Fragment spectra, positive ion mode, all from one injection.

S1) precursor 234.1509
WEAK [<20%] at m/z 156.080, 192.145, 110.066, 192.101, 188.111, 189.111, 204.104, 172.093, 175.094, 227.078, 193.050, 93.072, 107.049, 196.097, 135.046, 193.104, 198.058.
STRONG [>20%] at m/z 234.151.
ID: Ion formula C14H20NO2+; adduct and structure open. A better scan would help confirm this. It comes off at 3.4 min.

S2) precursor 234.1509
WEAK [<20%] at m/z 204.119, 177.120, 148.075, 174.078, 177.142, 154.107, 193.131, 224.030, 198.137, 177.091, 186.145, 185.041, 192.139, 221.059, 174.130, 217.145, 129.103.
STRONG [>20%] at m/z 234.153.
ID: Ion formula probably C14H20NO2+. It comes off at 3.4 min.

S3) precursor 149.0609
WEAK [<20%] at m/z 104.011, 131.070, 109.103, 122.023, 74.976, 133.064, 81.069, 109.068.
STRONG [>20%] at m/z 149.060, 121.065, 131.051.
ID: Likely formula C9H8O2 ([M+H]+, ion C9H9O2+). It comes off at 3.5 min.
Peak assignments: m/z 121.065 C8H9O+ loss of CO | m/z 131.051 C9H7O+ loss of H2O | m/z 149.060 C9H9O2+ (precursor)
Possible structures for C9H8O2 [M+H]+ (probability): tricyclo[3.3.1.01,3]non-6-ene-8,9-dione, O=C1C=CC2CC3CC13C2=O (5%) | 2,7a-dihydro-1H-indene-4,7-dione, O=C1C=CC(=O)C2CCC=C12 (4%) | 4-[(E)-prop-1-enyl]cyclohexa-3,5-diene-1,2-dione, CC=CC1=CC(=O)C(=O)C=C1 (3%) | not listed (88%)

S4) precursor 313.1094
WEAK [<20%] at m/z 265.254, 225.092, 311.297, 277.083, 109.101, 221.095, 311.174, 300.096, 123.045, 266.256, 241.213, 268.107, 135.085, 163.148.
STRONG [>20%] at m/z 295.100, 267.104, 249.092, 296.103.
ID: Ion formula C18H17O5+; adduct and structure open. A better scan would help confirm this. It comes off at 3.5 min.
Peak assignments: m/z 123.045 C7H7O2+ | m/z 221.095 C16H13O+ loss of C2H4O4 | m/z 225.092 C15H13O2+ loss of C3H4O3 | m/z 249.092 C17H13O2+ loss of CH2O2 + H2O | m/z 267.104 C17H15O3+ loss of CH2O2 | m/z 295.100 C18H15O4+ loss of H2O

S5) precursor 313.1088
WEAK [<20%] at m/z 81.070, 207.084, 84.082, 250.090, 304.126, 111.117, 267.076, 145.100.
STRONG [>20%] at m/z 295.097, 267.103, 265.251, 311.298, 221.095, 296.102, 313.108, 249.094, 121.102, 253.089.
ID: Neutral losses: H2O to 295.097, CH2O2 to 267.103, C2H4O2 to 253.089, CH2O2 + H2O to 249.094. Small ions: 121.102 C9H13+, 111.117 C8H15+, 84.082 C5H10N+. It comes off at 3.5 min.

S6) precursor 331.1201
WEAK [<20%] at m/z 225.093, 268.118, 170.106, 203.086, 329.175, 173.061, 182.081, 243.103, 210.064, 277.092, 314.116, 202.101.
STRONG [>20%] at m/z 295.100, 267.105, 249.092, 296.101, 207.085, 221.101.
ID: Ion formula probably C18H19O6+. It comes off at 3.5 min.
Peak assignments: m/z 173.061 C11H9O2+ | m/z 203.086 C16H11+ | m/z 225.093 C15H13O2+ | m/z 243.103 C15H15O3+ loss of C3H4O3 | m/z 249.092 C17H13O2+ loss of CH6O4 | m/z 267.105 C17H15O3+ loss of CH2O2 + H2O | m/z 295.100 C18H15O4+ loss of 2 H2O

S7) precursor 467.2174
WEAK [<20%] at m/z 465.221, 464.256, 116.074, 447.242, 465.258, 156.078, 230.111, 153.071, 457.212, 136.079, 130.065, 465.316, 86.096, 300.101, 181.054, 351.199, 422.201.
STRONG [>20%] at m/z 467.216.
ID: Ion formula C24H32N2NaO6+; adduct and structure open. This ion alone may not settle the call. It comes off at 3.5 min.

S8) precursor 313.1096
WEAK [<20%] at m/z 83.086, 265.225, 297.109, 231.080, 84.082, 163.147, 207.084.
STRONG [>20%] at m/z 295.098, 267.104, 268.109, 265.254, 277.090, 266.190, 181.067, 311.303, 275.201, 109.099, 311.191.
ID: Neutral losses: H2O to 295.098, 2 H2O to 277.090, CH2O2 to 267.104, C5H8O4 to 181.067. Small ions: 84.082 C5H10N+, 83.086 C6H11+. It comes off at 3.5 min.

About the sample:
Sample origin: Mus musculus
Mass spectrometer: maXis
Preparation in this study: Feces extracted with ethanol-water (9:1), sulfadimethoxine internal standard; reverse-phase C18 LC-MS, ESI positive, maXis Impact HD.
Sample: antibiotics: none; time: 11 months; genotype: Cd8a knockout; material: feces; extract: ethanol-water (9:1); method: reverse phase C18, ESI positive, maXis Impact HD; health: CD8KO; treatment: normal chow diet; strain: C57Bl/6
Study: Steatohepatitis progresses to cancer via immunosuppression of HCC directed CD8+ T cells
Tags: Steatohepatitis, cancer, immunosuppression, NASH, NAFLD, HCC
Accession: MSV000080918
